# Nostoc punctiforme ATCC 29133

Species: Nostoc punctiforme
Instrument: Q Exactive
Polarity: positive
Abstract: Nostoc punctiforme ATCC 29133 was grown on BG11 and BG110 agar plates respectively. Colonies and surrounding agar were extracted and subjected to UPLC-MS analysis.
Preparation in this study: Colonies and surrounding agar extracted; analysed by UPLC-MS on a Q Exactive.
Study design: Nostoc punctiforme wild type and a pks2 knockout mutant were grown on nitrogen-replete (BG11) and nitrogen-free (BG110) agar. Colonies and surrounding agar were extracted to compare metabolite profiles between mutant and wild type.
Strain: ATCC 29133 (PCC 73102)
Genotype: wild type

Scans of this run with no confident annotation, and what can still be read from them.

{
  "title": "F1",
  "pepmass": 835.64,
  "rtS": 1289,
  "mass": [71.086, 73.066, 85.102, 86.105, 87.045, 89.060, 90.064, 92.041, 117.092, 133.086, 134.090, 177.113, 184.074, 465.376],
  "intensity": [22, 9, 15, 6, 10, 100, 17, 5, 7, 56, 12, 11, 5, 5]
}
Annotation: Fragments with one fitting formula: 117.092 C6H13O2+, 89.060 C4H9O2+, 87.045 C4H7O2+, 85.102 C6H13+, 73.066 C4H9O+, 71.086 C5H11+. No confident formula. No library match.

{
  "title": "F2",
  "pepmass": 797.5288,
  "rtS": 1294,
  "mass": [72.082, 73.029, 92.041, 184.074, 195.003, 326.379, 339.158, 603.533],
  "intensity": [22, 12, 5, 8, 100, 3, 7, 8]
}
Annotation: Fragments with one fitting formula: 73.029 C3H5O2+, 72.082 C4H10N+. No confident formula. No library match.

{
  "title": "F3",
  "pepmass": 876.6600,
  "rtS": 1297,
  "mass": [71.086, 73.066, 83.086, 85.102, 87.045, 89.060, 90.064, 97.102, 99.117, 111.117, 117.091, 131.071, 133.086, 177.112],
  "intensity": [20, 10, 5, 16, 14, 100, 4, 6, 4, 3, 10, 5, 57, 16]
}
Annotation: Fragments with one fitting formula: 133.086 C6H13O3+, 117.091 C6H13O2+, 97.102 C7H13+, 89.060 C4H9O2+, 87.045 C4H7O2+, 85.102 C6H13+, 73.066 C4H9O+, 71.086 C5H11+. No confident formula. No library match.

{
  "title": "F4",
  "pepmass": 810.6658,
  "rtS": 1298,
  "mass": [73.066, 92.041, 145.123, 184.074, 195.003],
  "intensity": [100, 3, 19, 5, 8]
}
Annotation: Fragments with one fitting formula: 145.123 C8H17O2+, 73.066 C4H9O+. No confident formula. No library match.

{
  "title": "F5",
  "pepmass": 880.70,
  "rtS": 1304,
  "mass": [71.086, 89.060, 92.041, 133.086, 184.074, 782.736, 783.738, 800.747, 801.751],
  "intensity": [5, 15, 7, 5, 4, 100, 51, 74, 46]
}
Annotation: Fragments with one fitting formula: 89.060 C4H9O2+, 71.086 C5H11+. No confident formula. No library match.

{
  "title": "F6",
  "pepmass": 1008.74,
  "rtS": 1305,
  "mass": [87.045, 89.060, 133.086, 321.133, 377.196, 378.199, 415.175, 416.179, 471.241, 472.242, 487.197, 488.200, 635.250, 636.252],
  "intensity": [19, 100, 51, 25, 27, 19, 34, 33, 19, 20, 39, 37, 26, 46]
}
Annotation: Fragments with one fitting formula: 133.086 C6H13O3+, 89.060 C4H9O2+, 87.045 C4H7O2+. No confident formula. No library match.

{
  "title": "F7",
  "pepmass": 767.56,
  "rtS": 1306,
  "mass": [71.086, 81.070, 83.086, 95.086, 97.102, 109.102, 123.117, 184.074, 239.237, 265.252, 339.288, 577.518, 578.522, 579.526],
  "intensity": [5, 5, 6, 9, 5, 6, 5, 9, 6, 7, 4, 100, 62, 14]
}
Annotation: Fragments with one fitting formula: 109.102 C8H13+, 97.102 C7H13+, 95.086 C7H11+, 83.086 C6H11+, 81.070 C6H9+, 71.086 C5H11+. No confident formula. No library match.

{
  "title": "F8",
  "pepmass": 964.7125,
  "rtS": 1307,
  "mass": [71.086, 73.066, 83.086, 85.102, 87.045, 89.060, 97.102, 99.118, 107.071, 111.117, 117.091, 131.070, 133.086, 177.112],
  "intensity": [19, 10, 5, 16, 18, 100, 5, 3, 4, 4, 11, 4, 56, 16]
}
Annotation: Fragments with one fitting formula: 133.086 C6H13O3+, 117.091 C6H13O2+, 97.102 C7H13+, 89.060 C4H9O2+, 87.045 C4H7O2+, 85.102 C6H13+, 83.086 C6H11+, 73.066 C4H9O+, 71.086 C5H11+. No confident formula. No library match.

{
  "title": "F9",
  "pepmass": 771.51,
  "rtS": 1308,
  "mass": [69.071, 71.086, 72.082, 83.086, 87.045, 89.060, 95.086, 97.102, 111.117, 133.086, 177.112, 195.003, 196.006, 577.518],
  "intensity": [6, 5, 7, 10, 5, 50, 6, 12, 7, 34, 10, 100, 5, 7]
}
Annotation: Fragments with one fitting formula: 133.086 C6H13O3+, 111.117 C8H15+, 97.102 C7H13+, 95.086 C7H11+, 89.060 C4H9O2+, 87.045 C4H7O2+, 83.086 C6H11+, 72.082 C4H10N+, 71.086 C5H11+, 69.071 C5H9+. No confident formula. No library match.

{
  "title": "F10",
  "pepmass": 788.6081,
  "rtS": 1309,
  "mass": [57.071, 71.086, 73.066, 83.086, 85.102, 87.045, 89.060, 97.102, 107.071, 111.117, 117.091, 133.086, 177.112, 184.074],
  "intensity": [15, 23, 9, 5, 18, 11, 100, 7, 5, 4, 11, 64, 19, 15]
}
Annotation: Fragments with one fitting formula: 133.086 C6H13O3+, 117.091 C6H13O2+, 97.102 C7H13+, 89.060 C4H9O2+, 87.045 C4H7O2+, 85.102 C6H13+, 83.086 C6H11+, 73.066 C4H9O+, 71.086 C5H11+. No confident formula. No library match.

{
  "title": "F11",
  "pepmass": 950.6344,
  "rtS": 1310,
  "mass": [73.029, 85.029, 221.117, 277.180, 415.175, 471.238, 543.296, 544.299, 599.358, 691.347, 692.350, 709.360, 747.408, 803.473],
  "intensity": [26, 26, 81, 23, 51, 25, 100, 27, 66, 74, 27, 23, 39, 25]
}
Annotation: Fragments with one fitting formula: 85.029 C4H5O2+, 73.029 C3H5O2+. No confident formula. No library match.

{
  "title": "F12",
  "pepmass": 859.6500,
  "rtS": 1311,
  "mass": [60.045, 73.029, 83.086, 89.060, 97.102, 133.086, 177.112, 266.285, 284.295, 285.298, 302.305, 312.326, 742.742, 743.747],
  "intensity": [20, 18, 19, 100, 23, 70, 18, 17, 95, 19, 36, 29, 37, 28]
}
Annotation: Fragments with one fitting formula: 133.086 C6H13O3+, 97.102 C7H13+, 89.060 C4H9O2+, 83.086 C6H11+, 73.029 C3H5O2+, 60.045 C2H6NO+. No confident formula. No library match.

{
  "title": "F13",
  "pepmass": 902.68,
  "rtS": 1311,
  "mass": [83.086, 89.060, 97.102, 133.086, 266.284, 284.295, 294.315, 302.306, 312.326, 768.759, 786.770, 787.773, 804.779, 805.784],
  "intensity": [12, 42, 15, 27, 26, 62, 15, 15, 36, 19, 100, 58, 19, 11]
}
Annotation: Fragments with one fitting formula: 133.086 C6H13O3+, 97.102 C7H13+, 89.060 C4H9O2+, 83.086 C6H11+. No confident formula. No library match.

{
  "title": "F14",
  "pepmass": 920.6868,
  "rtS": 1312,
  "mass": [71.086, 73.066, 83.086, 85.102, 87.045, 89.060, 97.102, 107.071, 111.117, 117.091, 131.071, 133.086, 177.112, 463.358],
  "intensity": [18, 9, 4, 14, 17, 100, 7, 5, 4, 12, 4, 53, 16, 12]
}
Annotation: Fragments with one fitting formula: 133.086 C6H13O3+, 117.091 C6H13O2+, 107.071 C4H11O3+, 97.102 C7H13+, 89.060 C4H9O2+, 87.045 C4H7O2+, 85.102 C6H13+, 73.066 C4H9O+, 71.086 C5H11+. No confident formula. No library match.

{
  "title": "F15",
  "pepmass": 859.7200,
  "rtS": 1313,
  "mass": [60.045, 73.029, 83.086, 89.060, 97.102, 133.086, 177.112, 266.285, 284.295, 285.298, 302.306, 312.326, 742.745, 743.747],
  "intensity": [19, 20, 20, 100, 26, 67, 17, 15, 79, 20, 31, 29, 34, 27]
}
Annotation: Fragments with one fitting formula: 133.086 C6H13O3+, 97.102 C7H13+, 89.060 C4H9O2+, 83.086 C6H11+, 73.029 C3H5O2+, 60.045 C2H6NO+. No confident formula. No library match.
